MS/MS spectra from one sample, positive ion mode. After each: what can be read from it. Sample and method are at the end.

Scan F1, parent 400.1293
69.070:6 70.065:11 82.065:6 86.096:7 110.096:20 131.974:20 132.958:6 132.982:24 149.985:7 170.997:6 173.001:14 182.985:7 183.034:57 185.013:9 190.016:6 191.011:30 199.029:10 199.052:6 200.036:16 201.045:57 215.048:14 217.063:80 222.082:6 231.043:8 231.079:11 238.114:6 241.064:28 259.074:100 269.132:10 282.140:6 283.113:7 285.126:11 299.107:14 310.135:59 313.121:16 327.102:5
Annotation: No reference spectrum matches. No formula scored well. Low-mass fragments fit 110.096 C7H12N+, 86.096 C5H12N+, 82.065 C5H8N+, 70.065 C4H8N+, 69.070 C5H9+. It comes off at 222 s.

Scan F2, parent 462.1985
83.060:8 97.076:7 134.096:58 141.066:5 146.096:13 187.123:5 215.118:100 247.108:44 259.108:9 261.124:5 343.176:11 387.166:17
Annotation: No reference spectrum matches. Formula candidates: C21H28N5O7+ 0.46. Losses from the precursor: C2H5NO2 to 387.166. Low-mass fragments fit 146.096 C10H12N+, 141.066 C6H9N2O2+, 134.096 C9H12N+, 97.076 C5H9N2+, 83.060 C4H7N2+. It comes off at 227 s.

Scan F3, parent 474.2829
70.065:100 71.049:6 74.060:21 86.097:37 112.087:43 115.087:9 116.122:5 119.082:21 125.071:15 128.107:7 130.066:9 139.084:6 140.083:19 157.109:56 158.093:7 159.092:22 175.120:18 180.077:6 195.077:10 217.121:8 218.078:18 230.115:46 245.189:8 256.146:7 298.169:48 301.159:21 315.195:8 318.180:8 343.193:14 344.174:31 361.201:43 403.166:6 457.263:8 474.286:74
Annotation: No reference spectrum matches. No formula scored well. Low-mass fragments fit 128.107 C7H14NO+, 119.082 C4H11N2O2+, 115.087 C5H11N2O+, 86.097 C5H12N+, 74.060 C3H8NO+, 71.049 C4H7O+, 70.065 C4H8N+. Commonly read as 86.097 (leucine or isoleucine immonium), 70.065 (proline immonium), though other structures fit. It comes off at 221 s.

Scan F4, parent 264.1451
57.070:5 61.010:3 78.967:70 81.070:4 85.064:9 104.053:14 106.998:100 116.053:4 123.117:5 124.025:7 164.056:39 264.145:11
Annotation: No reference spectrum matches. Formula candidates: C12H26NOS2+ 0.37. Low-mass fragments fit 164.056 C6H6N5O+, 85.064 C5H9O+. It comes off at 229 s.

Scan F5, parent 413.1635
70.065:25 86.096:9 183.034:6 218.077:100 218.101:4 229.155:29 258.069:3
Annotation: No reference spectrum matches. No formula scored well. Low-mass fragments fit 86.096 C5H12N+, 70.065 C4H8N+. Commonly read as 70.065 (proline immonium), though other structures fit. It comes off at 222 s.

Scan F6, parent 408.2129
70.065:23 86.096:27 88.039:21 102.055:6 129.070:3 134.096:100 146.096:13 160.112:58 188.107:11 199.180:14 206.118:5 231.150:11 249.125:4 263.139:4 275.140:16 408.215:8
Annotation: Ion C20H30N3O6+, likely [M+H]+ of C20H29N3O6; structure open. Class: Carboxylic acids and derivatives. This scan alone may not settle the call. It comes off at 226 s.
Peak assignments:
  70.065 C4H8N+
  86.096 C5H12N+
  88.039 C3H6NO2+
  102.055 C4H8NO2+
  134.096 C9H12N+
  146.096 C10H12N+
  160.112 C11H14N+
  188.107 C12H14NO+
  199.180 C11H23N2O+
  206.118 C12H16NO2+
  408.215 C20H30N3O6+ (precursor)
Ranked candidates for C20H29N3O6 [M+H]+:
  CC(C)CC(NC(=O)CCC(NC(=O)C(N)Cc1ccccc1)C(=O)O)C(=O)O (in silico) (13%)
  something else (87%)

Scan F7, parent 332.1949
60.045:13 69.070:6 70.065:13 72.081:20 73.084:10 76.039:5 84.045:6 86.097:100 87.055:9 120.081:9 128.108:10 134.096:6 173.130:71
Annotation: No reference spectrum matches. No formula scored well. Low-mass fragments fit 134.096 C9H12N+, 120.081 C8H10N+, 87.055 C3H7N2O+, 86.097 C5H12N+, 84.045 C4H6NO+, 72.081 C4H10N+, 70.065 C4H8N+, 69.070 C5H9+, 60.045 C2H6NO+. Commonly read as 86.097 (leucine or isoleucine immonium), though other structures fit. It comes off at 220 s.

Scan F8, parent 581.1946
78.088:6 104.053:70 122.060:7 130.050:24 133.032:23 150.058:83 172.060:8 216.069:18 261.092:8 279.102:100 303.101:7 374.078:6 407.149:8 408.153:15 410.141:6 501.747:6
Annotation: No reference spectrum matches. No formula scored well. Low-mass fragments fit 172.060 C7H10NO4+, 130.050 C5H8NO3+, 122.060 C7H8NO+. It comes off at 222 s.

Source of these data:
Species: Amycolatopsis japonicum
MS platform: Orbitrap ID-X
Preparation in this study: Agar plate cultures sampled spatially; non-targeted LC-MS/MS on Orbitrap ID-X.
Sample: genotype: EDDS gene deletion mutant; setting: agar plate
Title: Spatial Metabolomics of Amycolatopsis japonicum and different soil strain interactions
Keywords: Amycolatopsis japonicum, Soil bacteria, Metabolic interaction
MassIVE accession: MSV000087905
